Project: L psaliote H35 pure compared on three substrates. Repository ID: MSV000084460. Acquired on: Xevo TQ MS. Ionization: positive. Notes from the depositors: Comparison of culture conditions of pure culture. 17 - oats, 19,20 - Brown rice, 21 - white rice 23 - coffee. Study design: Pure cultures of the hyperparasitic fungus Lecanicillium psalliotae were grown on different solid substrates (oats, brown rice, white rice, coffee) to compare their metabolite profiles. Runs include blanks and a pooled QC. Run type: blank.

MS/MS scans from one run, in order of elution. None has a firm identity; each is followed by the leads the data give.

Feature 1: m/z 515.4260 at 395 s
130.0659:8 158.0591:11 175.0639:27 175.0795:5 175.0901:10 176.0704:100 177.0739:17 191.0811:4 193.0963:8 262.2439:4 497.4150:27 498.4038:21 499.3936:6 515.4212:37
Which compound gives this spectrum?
Mass differences fit H2O to 497.4150. Low-mass fragments fit 130.0659 C9H8N+. Tentative formulas, best first: C29H59N2O3S+ (score 0.16, explains 60%).

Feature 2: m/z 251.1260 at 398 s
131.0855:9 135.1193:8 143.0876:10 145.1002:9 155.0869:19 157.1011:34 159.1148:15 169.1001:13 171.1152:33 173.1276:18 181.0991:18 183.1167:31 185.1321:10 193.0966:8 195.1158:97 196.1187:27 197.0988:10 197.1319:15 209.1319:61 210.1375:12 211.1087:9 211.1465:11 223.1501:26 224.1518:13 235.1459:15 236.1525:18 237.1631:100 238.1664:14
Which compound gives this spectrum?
Low-mass fragments fit 157.1011 C12H13+, 131.0855 C10H11+.

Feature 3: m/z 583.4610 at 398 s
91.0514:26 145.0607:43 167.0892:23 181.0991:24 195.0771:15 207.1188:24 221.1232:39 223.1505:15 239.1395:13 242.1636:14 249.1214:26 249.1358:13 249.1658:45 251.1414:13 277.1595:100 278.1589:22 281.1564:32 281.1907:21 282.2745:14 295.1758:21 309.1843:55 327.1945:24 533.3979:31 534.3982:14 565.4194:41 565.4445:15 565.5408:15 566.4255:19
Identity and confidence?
Low-mass fragments fit 145.0607 C5H9N2O3+.

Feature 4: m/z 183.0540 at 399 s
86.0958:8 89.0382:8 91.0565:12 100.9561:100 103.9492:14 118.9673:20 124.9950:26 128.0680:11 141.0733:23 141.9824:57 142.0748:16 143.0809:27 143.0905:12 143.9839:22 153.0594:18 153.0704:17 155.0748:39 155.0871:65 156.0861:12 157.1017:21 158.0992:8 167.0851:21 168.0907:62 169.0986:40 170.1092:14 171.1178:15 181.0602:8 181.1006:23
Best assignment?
Low-mass fragments fit 89.0382 C7H5+.

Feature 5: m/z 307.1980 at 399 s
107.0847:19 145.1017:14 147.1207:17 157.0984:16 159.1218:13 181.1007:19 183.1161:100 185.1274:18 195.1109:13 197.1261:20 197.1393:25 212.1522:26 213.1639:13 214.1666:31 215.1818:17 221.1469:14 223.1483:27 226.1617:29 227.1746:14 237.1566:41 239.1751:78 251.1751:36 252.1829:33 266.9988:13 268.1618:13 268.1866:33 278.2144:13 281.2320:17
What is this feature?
Unassigned.

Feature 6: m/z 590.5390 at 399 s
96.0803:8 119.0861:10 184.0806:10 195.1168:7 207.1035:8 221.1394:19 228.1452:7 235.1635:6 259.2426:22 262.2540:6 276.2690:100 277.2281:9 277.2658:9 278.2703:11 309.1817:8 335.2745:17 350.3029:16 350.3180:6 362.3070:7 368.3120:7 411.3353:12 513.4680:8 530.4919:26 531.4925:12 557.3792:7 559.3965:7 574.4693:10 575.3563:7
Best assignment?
Low-mass fragments fit 119.0861 C9H11+, 96.0803 C6H10N+.

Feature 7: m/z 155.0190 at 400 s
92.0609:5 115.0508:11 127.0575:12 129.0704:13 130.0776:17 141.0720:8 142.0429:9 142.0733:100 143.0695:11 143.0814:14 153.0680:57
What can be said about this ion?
No annotation.

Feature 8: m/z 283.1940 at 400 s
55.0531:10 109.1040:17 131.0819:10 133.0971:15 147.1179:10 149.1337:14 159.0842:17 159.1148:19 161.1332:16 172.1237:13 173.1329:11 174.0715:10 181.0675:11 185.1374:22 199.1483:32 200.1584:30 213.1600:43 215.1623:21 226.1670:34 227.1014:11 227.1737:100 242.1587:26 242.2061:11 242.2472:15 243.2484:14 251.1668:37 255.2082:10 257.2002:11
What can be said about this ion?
Mass differences fit CH4O to 251.1668. Low-mass fragments fit 161.1332 C12H17+.
